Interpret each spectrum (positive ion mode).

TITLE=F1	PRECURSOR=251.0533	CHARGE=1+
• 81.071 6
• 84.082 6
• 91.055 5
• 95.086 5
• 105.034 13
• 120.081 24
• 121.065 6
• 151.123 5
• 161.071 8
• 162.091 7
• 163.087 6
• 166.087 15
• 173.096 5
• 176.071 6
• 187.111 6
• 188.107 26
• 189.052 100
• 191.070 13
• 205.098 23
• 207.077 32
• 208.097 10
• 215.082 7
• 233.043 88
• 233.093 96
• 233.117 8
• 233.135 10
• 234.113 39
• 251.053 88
Losses from the precursor: H2O to 233.043. Fragments with one fitting formula: 121.065 C8H9O+, 95.086 C7H11+, 91.055 C7H7+, 81.071 C6H9+. No formula scored well. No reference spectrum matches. Retention time: 2.7 min.

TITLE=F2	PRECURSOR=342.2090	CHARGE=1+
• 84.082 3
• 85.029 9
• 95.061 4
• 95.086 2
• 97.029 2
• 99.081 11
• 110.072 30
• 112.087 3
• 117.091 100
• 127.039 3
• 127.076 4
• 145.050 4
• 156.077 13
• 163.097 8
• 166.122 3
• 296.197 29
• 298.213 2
Fragments with one fitting formula: 117.091 C6H13O2+, 99.081 C6H11O+, 85.029 C4H5O2+. No formula scored well. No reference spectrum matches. Retention time: 2.2 min.

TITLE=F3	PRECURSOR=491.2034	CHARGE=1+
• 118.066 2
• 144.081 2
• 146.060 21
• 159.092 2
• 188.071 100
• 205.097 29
Tentative formulas, best first: C24H31N2O9+, score 0.40; C25H35N2O4S2+, score 0.15. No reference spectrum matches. Retention time: 2.2 min.

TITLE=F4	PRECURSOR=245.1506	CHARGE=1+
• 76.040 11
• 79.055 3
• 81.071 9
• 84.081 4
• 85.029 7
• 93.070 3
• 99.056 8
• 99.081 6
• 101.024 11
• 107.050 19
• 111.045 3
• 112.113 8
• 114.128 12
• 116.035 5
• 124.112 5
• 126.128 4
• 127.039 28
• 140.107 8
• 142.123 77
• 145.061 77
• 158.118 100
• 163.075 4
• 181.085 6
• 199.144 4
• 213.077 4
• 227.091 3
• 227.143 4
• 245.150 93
Likely formula C11H20N2O4 ([M+H]+, ion C11H21N2O4+). Likely class: Carboxylic acids and derivatives. Retention time: 2.3 min.

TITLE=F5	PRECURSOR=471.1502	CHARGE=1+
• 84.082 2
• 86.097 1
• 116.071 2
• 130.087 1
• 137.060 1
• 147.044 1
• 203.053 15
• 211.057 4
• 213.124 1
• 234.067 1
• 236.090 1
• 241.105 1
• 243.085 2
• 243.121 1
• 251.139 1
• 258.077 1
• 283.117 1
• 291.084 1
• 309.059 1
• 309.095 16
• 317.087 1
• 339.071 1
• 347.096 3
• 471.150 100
Fragments with one fitting formula: 116.071 C5H10NO2+, 84.082 C5H10N+. No formula scored well. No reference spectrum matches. Retention time: 2.3 min.

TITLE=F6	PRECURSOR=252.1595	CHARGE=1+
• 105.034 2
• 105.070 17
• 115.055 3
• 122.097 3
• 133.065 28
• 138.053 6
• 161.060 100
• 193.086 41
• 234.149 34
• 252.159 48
Losses from the precursor: H2O to 234.149, C3H9N to 193.086. Fragments: 234.149 C14H20NO2+, 193.086 C11H13O3+, 133.065 C9H9O+, 105.070 C8H9+. Best ion formula, uncertain: C14H22NO3+. Retention time: 2.6 min.

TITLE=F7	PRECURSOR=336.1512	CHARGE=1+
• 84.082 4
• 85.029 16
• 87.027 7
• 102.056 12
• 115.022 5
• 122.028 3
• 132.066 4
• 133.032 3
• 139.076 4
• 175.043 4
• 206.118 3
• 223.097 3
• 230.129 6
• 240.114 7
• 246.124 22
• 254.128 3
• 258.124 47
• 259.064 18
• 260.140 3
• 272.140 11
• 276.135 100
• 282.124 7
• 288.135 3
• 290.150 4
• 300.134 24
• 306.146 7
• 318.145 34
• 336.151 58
Likely metal adduct ion. Retention time: 2.7 min.

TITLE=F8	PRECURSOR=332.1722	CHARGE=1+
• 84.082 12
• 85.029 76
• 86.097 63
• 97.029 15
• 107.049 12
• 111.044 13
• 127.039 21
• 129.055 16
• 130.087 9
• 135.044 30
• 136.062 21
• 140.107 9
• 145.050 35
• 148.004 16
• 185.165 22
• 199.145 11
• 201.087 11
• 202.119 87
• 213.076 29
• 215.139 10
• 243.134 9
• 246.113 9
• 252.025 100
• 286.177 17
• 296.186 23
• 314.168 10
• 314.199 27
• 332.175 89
Fragments with one fitting formula: 127.039 C6H7O3+, 111.044 C6H7O2+, 97.029 C5H5O2+, 86.097 C5H12N+, 85.029 C4H5O2+. Commonly read as 86.097 (leucine or isoleucine immonium), though other structures fit. No formula scored well. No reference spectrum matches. Retention time: 2.1 min.

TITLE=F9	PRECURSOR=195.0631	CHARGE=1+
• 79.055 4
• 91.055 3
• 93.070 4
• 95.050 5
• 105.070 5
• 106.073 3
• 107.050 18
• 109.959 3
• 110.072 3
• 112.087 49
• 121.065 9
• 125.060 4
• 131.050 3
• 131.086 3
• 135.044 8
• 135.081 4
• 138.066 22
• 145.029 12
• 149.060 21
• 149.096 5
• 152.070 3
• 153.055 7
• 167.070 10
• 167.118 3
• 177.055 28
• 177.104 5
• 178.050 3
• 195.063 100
Best ion formula, uncertain: C8H12NaO4+. This spectrum alone may not be enough to confirm it. Retention time: 2.2 min.

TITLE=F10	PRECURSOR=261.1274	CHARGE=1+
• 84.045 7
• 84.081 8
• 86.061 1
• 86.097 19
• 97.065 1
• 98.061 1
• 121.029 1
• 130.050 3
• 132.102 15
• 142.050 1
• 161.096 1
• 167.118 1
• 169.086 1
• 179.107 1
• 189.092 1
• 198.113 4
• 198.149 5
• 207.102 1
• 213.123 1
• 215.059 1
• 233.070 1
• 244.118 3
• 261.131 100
Fragments with one fitting formula: 132.102 C6H14NO2+, 130.050 C5H8NO3+, 86.097 C5H12N+, 84.081 C5H10N+, 84.045 C4H6NO+. Commonly read as 86.097 (leucine or isoleucine immonium), 84.081 (lysine or pipecolate immonium), 84.045 (glutamate or glutamine fragment), though other structures fit. Tentative formulas, best first: C11H21N2O3S+, score 0.44. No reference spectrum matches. Retention time: 2.3 min.

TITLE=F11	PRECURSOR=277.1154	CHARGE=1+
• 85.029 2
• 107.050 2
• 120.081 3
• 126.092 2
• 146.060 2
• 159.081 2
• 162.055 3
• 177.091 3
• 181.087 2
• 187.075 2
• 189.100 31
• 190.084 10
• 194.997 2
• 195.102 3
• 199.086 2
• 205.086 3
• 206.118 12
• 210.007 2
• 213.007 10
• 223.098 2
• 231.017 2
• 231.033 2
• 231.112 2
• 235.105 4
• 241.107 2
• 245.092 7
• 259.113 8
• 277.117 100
Losses from the precursor: C2H2O to 235.105. Peaks explained: 206.118 C12H16NO2+, 190.084 C9H13NNaO2+, 189.100 C9H14N2NaO+. Best ion formula, uncertain: C12H18N2NaO4+. Retention time: 2.3 min.

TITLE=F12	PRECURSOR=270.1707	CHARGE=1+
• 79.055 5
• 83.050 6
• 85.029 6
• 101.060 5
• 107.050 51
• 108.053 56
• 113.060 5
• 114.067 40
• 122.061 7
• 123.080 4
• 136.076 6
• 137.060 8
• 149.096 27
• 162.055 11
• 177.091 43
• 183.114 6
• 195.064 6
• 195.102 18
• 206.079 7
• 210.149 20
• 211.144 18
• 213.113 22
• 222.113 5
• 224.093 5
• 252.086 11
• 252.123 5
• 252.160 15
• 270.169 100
Losses from the precursor: H2O to 252.160. Fragments with one fitting formula: 149.096 C10H13O+, 122.061 C7H8NO+, 107.050 C7H7O+, 85.029 C4H5O2+, 83.050 C5H7O+. No formula scored well. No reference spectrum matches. Retention time: 2.1 min.

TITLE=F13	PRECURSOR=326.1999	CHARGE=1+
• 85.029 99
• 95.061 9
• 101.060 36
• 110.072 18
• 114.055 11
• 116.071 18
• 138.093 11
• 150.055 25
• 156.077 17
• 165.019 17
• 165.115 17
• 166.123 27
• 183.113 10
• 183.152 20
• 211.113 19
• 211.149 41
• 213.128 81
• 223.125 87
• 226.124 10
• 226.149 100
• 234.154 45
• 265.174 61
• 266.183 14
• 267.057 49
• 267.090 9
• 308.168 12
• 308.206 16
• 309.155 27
Fragments with one fitting formula: 116.071 C5H10NO2+, 114.055 C5H8NO2+, 101.060 C5H9O2+, 95.061 C5H7N2+, 85.029 C4H5O2+. No formula scored well. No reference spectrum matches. Retention time: 2.6 min.

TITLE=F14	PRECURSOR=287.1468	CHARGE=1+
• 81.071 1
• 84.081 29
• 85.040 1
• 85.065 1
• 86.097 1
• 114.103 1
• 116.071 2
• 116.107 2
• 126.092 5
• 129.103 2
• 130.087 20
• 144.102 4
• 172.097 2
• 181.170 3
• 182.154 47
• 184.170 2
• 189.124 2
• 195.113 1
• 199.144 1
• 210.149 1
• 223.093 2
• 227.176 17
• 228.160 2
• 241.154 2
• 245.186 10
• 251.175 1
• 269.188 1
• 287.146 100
Fragments with one fitting formula: 130.087 C6H12NO2+, 126.092 C7H12NO+, 84.081 C5H10N+. Commonly read as 84.081 (lysine or pipecolate immonium), though other structures fit. No formula scored well. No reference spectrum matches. Retention time: 2.4 min.

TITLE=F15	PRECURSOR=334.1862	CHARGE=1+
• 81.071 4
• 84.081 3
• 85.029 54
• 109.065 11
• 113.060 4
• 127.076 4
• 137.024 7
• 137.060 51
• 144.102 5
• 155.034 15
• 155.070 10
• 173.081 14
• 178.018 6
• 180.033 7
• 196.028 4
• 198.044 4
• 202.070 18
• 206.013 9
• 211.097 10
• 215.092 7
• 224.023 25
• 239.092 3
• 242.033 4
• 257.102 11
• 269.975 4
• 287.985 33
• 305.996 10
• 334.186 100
Main product ions: 137.060 C8H9O2+, 85.029 C4H5O2+. Best ion formula, uncertain: C15H28NO7+. Retention time: 2.1 min.

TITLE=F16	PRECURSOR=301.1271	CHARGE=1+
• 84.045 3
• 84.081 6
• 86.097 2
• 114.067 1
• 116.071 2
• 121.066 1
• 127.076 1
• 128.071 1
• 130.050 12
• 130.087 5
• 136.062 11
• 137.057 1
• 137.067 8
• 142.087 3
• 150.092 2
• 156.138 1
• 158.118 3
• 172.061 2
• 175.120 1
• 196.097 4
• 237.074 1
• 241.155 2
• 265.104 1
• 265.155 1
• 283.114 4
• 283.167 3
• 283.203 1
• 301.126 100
Fragments with one fitting formula: 136.062 C5H6N5+, 130.087 C6H12NO2+, 130.050 C5H8NO3+, 84.081 C5H10N+, 84.045 C4H6NO+. Commonly read as 136.062 (protonated adenine), 84.081 (lysine or pipecolate immonium), 84.045 (glutamate or glutamine fragment), though other structures fit. No formula scored well. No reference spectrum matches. Retention time: 2.5 min.

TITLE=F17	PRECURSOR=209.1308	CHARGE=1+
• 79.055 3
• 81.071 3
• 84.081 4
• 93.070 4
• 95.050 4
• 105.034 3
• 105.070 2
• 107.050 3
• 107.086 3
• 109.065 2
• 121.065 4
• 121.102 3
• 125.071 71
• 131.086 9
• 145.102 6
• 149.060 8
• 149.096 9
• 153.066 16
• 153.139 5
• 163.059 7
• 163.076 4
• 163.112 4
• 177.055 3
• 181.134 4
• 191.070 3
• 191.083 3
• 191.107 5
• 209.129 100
Fragments with one fitting formula: 153.139 C9H17N2+, 149.096 C10H13O+, 145.102 C11H13+, 131.086 C10H11+, 125.071 C6H9N2O+. No formula scored well. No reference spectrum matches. Retention time: 2.5 min.

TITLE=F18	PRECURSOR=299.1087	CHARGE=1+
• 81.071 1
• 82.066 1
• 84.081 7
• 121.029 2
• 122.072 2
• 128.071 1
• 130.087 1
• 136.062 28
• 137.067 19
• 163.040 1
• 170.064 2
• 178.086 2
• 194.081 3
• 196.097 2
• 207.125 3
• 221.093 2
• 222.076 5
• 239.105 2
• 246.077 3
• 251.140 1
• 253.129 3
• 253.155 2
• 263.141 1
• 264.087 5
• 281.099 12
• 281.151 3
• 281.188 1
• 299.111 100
Losses from the precursor: H2O to 281.099. Fragments with one fitting formula: 136.062 C5H6N5+, 84.081 C5H10N+. Commonly read as 136.062 (protonated adenine), 84.081 (lysine or pipecolate immonium), though other structures fit. No formula scored well. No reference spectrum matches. Retention time: 2.3 min.

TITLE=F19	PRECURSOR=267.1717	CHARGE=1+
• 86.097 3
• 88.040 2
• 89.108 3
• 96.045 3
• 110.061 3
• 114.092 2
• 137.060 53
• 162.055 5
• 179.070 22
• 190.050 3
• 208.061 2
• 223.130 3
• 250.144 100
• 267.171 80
Fragments: 250.144 C14H20NO3+, 179.070 C10H11O3+, 137.060 C8H9O2+. [M+H]+ of C14H22N2O3, probably COc1cc(CCC(=O)NCCCCN)ccc1O. Likely class: Phenols. Retention time: 2.3 min.
Possible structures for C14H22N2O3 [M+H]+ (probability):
- 0.70 COc1cc(CCC(=O)NCCCCN)ccc1O
- 0.30 something else

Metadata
Sample origin: Mus musculus
Mass spectrometer: Q Exactive
Study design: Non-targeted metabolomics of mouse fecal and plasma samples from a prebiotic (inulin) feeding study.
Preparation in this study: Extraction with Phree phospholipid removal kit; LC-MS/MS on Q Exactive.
Treatment: inulin prebiotic
Extract: Phree phospholipid removal kit
Dataset: Plasma and Fecal Samples
